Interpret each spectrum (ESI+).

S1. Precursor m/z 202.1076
50-100%: [86.0971 [C5H12N+]; 132.1024 [C6H14NO2+]; 156.1387; 202.1077 [C9H16NO4+ (precursor)]]
15-50%: [60.0817 [C3H10N+]; 86.0610 [C4H8NO+]; 97.0290 [C5H5O2+]; 114.0553 [C5H8NO2+]; 125.0238 [C6H5O3+]; 156.1021 [C8H14NO2+]; 184.0973 [C9H14NO3+]]
0-15%: [70.0659 [C4H8N+]; 72.0453 [C3H6NO+]; 100.0764 [C5H10NO+]]
Annotation: Ion C9H16NO4+, likely [M+H]+ of C9H15NO4; structure open. Estimated probability 0.72. RT = 2.2 min

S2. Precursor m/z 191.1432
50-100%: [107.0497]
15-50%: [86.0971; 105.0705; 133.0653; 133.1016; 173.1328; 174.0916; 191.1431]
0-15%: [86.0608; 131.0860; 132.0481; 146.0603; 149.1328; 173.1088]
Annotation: Precursor loses H2O to 173.1328, C2H2O to 149.1328. Small ions: 173.1328 C13H17+, 149.1328 C11H17+, 133.1016 C10H13+, 131.0860 C10H11+, 107.0497 C7H7O+, 105.0705 C8H9+. RT = 2.2 min

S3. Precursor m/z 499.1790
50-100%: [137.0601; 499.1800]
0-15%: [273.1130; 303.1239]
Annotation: Unknown. RT = 2.2 min

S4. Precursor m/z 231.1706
50-100%: [86.0971 [C5H12N+]]
15-50%: [85.0291 [C4H5O2+]]
0-15%: [69.0707 [C5H9+]; 72.0816; 87.1004; 107.0498; 126.0666; 173.0815; 231.1708 [C11H23N2O3+ (precursor)]]
Annotation: Ion C11H23N2O3+, likely [M+H]+ of C11H22N2O3; structure open. Class: Carboxylic acids and derivatives. Estimated probability 0.95. RT = 2.2 min.
Possible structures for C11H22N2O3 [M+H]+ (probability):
- H-Ile-Val-OH, CCC(C)C(N)C(=O)NC(C(=O)O)C(C)C 11%
- Leucylvaline, CC(C)CC(N)C(=O)NC(C(=O)O)C(C)C 5%
- none of these 84%

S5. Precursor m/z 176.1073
50-100%: [149.0236; 158.0966 [C11H12N+]; 176.1073 [C11H14NO+ (precursor)]]
15-50%: [74.0608 [C3H8NO+]; 91.0547 [C7H7+]; 98.9848; 119.0737 [C8H9N+•]; 130.0655 [C9H8N+]; 146.9616; 148.0761 [C9H10NO+]; 149.0598; 149.0715; 158.0814; 159.0909]
Annotation: Ion C11H14NO+, likely [M+H]+ of C11H13NO; structure open. Estimated probability 0.81. RT = 2.2 min

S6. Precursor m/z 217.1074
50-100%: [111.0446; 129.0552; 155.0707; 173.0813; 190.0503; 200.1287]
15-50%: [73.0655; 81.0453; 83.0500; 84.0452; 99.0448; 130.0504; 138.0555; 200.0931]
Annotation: Small ions: 173.0813 C8H13O4+, 155.0707 C8H11O3+, 138.0555 C7H8NO2+, 129.0552 C6H9O3+, 111.0446 C6H7O2+, 99.0448 C5H7O2+, 84.0452 C4H6NO+, 81.0453 C4H5N2+, 73.0655 C4H9O+. Often a marker: 84.0452 (glutamate or glutamine fragment); isomers are possible. RT = 2.2 min

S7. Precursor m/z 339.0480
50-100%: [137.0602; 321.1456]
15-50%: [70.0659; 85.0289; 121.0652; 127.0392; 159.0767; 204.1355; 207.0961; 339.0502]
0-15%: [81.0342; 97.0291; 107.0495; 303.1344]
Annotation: Small ions: 159.0767 C6H11N2O3+, 137.0602 C8H9O2+, 127.0392 C6H7O3+, 121.0652 C8H9O+, 107.0495 C7H7O+, 97.0291 C5H5O2+, 85.0289 C4H5O2+, 81.0342 C5H5O+. RT = 2.2 min

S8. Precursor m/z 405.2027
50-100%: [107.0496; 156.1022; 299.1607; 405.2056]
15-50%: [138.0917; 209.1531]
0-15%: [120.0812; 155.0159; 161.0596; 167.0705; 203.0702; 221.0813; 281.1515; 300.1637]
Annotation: Formula candidates: C21H29N2O6+, score 0.35. Small ions: 156.1022 C8H14NO2+, 138.0917 C8H12NO+, 120.0812 C8H10N+, 107.0496 C7H7O+. Often a marker: 120.0812 (phenylalanine immonium); isomers are possible. RT = 2.2 min

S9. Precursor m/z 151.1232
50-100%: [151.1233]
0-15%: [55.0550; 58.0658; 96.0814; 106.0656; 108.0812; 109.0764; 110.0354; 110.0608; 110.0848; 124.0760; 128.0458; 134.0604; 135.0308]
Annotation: Best ion formula, uncertain: C9H15N2+. This ion alone may not settle the call. RT = 2.3 min

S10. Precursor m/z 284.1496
50-100%: [105.0704 [C8H9+]; 266.1392 [C14H20NO4+]]
15-50%: [284.1502 [C14H22NO5+ (precursor)]]
0-15%: [79.0549; 106.0737; 107.0497; 114.9618; 121.0287; 124.0760; 140.0714; 164.1071 [C10H14NO+]; 176.1074 [C11H14NO+]; 248.1287 [C14H18NO3+]; 267.1426]
Annotation: Tentatively 3,4,5,6-tetrahydroxy-2-(2-phenylethylamino)hexanal, O=CC(NCCc1ccccc1)C(O)C(O)C(O)CO or a related isomer (C14H21NO5, [M+H]+). Estimated probability 0.53. RT = 2.3 min.
Possible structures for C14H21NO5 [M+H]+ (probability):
- 3,4,5,6-tetrahydroxy-2-(2-phenylethylamino)hexanal, O=CC(NCCc1ccccc1)C(O)C(O)C(O)CO 10%
- OCC1OC(O)C(NCCc2ccccc2)C(O)C1O (in silico) 4%
- none of these 86%

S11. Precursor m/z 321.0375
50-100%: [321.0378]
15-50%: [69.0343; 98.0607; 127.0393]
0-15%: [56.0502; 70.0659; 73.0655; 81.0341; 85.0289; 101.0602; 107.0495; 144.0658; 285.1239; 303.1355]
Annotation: Small ions: 144.0658 C6H10NO3+, 127.0393 C6H7O3+, 107.0495 C7H7O+, 101.0602 C5H9O2+, 98.0607 C5H8NO+, 85.0289 C4H5O2+, 81.0341 C5H5O+, 73.0655 C4H9O+, 70.0659 C4H8N+. Often a marker: 70.0659 (proline immonium); isomers are possible. RT = 2.3 min

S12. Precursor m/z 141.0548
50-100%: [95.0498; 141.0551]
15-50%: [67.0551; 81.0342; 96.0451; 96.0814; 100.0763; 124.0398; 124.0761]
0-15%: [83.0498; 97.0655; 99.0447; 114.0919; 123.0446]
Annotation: Precursor loses C2H2O to 99.0447, CH2O2 to 95.0498, C2H4O2 to 81.0342, C2H2O3 to 67.0551. Small ions: 123.0446 C7H7O2+, 99.0447 C5H7O2+, 97.0655 C6H9O+, 96.0451 C5H6NO+, 95.0498 C6H7O+, 83.0498 C5H7O+, 81.0342 C5H5O+. RT = 2.3 min

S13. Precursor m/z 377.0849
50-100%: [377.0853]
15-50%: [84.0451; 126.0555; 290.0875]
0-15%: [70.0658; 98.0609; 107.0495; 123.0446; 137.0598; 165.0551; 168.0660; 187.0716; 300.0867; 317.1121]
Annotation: Composition C13H22KO10+; not identified further. This ion alone may not settle the call. RT = 2.3 min

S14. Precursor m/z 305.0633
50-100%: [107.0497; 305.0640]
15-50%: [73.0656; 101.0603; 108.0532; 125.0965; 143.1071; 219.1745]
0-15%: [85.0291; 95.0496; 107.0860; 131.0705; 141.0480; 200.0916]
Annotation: Small ions: 131.0705 C6H11O3+, 107.0860 C8H11+, 107.0497 C7H7O+, 101.0603 C5H9O2+, 95.0496 C6H7O+, 85.0291 C4H5O2+. RT = 2.3 min

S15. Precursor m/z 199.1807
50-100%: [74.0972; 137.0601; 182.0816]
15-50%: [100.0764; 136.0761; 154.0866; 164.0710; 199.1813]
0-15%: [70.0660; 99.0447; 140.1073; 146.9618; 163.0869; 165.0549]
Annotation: Composition C11H23N2O+; not identified further. This scan alone may not settle the call. Much of the strong signal is not assigned to this ion. RT = 2.3 min

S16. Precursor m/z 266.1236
50-100%: [70.0659 [C4H8N+]; 105.0705 [C8H9+]; 120.0812 [C8H10N+]; 206.0816; 248.1144 [C10H18NO6+]; 249.1250]
15-50%: [84.0451 [C4H6NO+]; 87.0448 [C4H7O2+]; 98.0609 [C5H8NO+]; 107.0498 [C7H7O+]; 121.0652 [C8H9O+]; 230.1018; 243.9680; 248.0920]
Annotation: Best ion formula, uncertain: C10H20NO7+. Estimated probability 0.63. RT = 2.3 min.
Possible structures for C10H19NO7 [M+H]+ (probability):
- 1-[(3-carboxypropyl)amino]-1-deoxy-fructofuranose, O=C(O)CCCNCC1(O)OC(CO)C(O)C1O 20%
- O=C(O)CCCNCC1(O)OCC(O)C(O)C1O 4%
- none of these 76%

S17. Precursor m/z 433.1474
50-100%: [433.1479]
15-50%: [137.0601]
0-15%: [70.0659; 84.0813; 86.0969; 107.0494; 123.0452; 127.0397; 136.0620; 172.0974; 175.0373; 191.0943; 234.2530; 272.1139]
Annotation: Formula candidates: C18H21N6O7+, score 0.20. Small ions: 172.0974 C8H14NO3+, 136.0620 C5H6N5+, 127.0397 C6H7O3+, 107.0494 C7H7O+, 86.0969 C5H12N+, 84.0813 C5H10N+, 70.0659 C4H8N+. Often a marker: 136.0620 (protonated adenine); isomers are possible. RT = 2.3 min

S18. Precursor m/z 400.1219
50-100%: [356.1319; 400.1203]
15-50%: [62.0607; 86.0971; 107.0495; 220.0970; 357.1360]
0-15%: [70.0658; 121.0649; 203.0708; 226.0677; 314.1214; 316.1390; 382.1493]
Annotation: Precursor loses C3H2O3 to 314.1214. Small ions: 121.0649 C8H9O+, 107.0495 C7H7O+, 86.0971 C5H12N+, 70.0658 C4H8N+, 62.0607 C2H8NO+. Often a marker: 86.0971 (leucine or isoleucine immonium); isomers are possible. RT = 2.3 min

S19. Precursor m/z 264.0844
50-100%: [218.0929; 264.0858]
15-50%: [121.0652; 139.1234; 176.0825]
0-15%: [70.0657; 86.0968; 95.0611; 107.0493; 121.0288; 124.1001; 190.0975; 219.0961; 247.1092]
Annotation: Best ion formula, uncertain: C11H15NNaO5+. This ion alone may not settle the call. RT = 2.3 min

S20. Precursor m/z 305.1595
50-100%: [107.0497 [C7H7O+]]
15-50%: [73.0655 [C4H9O+]; 101.0602 [C5H9O2+]; 108.0530; 125.0967 [C8H13O+]; 141.0481; 143.1070 [C8H15O2+]; 164.0711; 200.0921; 219.1749]
0-15%: [70.0659; 131.0702 [C6H11O3+]; 141.1022; 154.0866]
Annotation: Best ion formula, uncertain: C14H25O7+. This spectrum alone may not be enough to confirm it. Estimated probability 0.51. RT = 2.4 min

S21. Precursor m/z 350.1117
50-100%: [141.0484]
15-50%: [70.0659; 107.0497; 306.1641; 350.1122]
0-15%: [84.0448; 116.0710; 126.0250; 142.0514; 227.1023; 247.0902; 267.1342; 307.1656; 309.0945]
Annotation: Small ions: 116.0710 C5H10NO2+, 107.0497 C7H7O+, 84.0448 C4H6NO+. RT = 2.4 min

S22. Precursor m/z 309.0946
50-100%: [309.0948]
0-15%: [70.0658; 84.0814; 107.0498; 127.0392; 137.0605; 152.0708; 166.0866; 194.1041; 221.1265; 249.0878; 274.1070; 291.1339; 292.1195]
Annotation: Small ions: 152.0708 C8H10NO2+, 137.0605 C8H9O2+, 127.0392 C6H7O3+, 107.0498 C7H7O+, 84.0814 C5H10N+, 70.0658 C4H8N+. Often a marker: 84.0814 (lysine or pipecolate immonium), 70.0658 (proline immonium); isomers are possible. RT = 2.4 min

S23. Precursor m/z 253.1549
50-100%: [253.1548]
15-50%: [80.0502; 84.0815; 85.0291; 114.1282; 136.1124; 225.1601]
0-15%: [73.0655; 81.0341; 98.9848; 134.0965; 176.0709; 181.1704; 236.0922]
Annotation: Formula candidates: C13H21N2O3+, score 0.69. The first would be C13H20N2O3 as [M+H]+. Assuming C13H21N2O3+: assigned ions: 225.1601 C12H21N2O2+, 181.1704 C11H21N2+, 176.0709 C10H10NO2+, 136.1124 C9H14N+, 134.0965 C9H12N+, 114.1282 C7H16N+, 85.0291 C4H5O2+, 84.0815 C5H10N+, 81.0341 C5H5O+, 80.0502 C5H6N+, 73.0655 C4H9O+. Precursor loses CO to 225.1601. RT = 2.4 min

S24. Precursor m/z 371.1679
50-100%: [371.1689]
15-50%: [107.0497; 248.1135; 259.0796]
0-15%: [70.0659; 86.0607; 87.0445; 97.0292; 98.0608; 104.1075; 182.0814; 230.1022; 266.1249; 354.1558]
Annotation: Small ions: 107.0497 C7H7O+, 104.1075 C5H14NO+, 98.0608 C5H8NO+, 97.0292 C5H5O2+, 87.0445 C4H7O2+, 86.0607 C4H8NO+, 70.0659 C4H8N+. RT = 2.4 min

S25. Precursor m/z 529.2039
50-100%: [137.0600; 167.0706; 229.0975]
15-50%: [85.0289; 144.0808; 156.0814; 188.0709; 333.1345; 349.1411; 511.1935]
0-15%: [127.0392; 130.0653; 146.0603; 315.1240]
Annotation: Formula candidates: C23H33N2O12+, score 0.57. The first would be C23H32N2O12 as [M+H]+. Assuming C23H33N2O12+: assigned ions: 511.1935 C23H31N2O11+, 349.1411 C17H21N2O6+, 333.1345 C18H21O6+, 315.1240 C18H19O5+, 229.0975 C13H13N2O2+, 188.0709 C11H10NO2+, 167.0706 C9H11O3+, 156.0814 C11H10N+, 146.0603 C9H8NO+, 144.0808 C10H10N+, 137.0600 C8H9O2+, 130.0653 C9H8N+, 127.0392 C6H7O3+, 85.0289 C4H5O2+. Precursor loses C6H12O6 to 349.1411. RT = 2.4 min

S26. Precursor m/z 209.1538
50-100%: [107.0496 [C7H7O+]]
15-50%: [83.0498 [C5H7O+]; 151.1120 [C10H15O+]; 167.1434 [C11H19O+]; 209.1539 [C13H21O2+ (precursor)]]
0-15%: [55.0551 [C4H7+]; 60.0816; 83.0862 [C6H11+]; 95.0498 [C6H7O+]; 109.0652 [C7H9O+]; 109.1017 [C8H13+]; 121.0651 [C8H9O+]; 121.1017 [C9H13+]; 192.1022]
Annotation: Best ion formula, uncertain: C13H21O2+. This spectrum alone may not be enough to confirm it. Estimated probability 0.84. RT = 2.4 min

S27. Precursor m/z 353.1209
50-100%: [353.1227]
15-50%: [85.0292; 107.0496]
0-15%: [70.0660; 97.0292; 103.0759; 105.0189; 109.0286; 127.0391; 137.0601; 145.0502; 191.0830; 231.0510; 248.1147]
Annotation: Small ions: 145.0502 C6H9O4+, 127.0391 C6H7O3+, 109.0286 C6H5O2+, 107.0496 C7H7O+, 105.0189 C3H5O4+, 103.0759 C5H11O2+, 97.0292 C5H5O2+, 85.0292 C4H5O2+. RT = 2.4 min

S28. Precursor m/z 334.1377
50-100%: [137.0601 [C8H9O2+]; 334.1377 [C14H21N3NaO5+ (precursor)]]
15-50%: [237.0850 [C9H14N2NaO4+]]
0-15%: [70.0658 [C4H8N+]; 87.0443; 107.0495 [C7H7O+]; 123.0444; 138.0537 [C5H9NNaO2+]; 138.0634; 140.0324 [C4H7NNaO3+]; 154.0860; 172.0970; 194.0811; 238.0884]
Annotation: Best ion formula, uncertain: C14H21N3NaO5+. Estimated probability 0.51. RT = 2.4 min

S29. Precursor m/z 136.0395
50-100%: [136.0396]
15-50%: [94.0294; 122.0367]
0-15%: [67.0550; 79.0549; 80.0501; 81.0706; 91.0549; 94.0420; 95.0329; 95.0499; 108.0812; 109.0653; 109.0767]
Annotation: Composition C7H6NO2+; not identified further. RT = 2.4 min

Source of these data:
Species: Cyrtopodium glutiniferum
Acquired on: Q Exactive Plus
Preparation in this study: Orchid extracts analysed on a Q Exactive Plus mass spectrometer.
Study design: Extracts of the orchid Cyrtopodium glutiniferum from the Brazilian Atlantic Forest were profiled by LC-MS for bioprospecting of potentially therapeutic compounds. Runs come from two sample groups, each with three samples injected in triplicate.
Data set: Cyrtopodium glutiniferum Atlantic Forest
